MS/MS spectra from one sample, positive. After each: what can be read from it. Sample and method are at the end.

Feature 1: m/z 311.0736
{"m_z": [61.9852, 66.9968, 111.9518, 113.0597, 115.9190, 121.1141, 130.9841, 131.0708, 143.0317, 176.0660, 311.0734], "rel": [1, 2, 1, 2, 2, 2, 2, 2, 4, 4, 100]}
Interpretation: Ion formula probably C12H16NaO8+. Retention 24 s.

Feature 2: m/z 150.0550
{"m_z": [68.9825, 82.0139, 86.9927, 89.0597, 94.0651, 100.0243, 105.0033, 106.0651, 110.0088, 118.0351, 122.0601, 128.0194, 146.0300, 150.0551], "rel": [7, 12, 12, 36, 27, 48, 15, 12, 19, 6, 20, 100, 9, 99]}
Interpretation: Ion formula probably C8H8NO2+. Some main peaks are unassigned, so the spectrum may be mixed. Retention 25 s.

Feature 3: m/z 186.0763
{"m_z": [55.9349, 84.0444, 84.9597, 105.9349, 109.0649, 112.0758, 119.9755, 128.9510, 140.0709, 141.0742, 163.9401, 167.0535, 170.0812, 186.0762], "rel": [4, 7, 3, 6, 4, 22, 4, 7, 100, 9, 9, 5, 12, 12], "assignment": ["", "C4H6NO+", "", "", "C7H9O+", "C6H10NO+", "", "", "C7H10NO2+", "", "", "", "", "C8H12NO4+ precursor"]}
Interpretation: The ion is C8H12NO4+. This scan alone may not settle the call. Estimated probability 0.98. Retention 25 s.
Chance of each structure for C8H11NO4 [M+H]+: 0.21 1-(2-oxopropanoyl)pyrrolidine-2-carboxylic acid, CC(=O)C(=O)N1CCCC1C(=O)O; 0.79 not listed

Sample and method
Species: Homo sapiens
Mass spectrometer: Q Exactive
Clinical group: schizophrenia
Material: stool
Method: positive mode, Q Exactive
Title: Schizophrenia and aging study
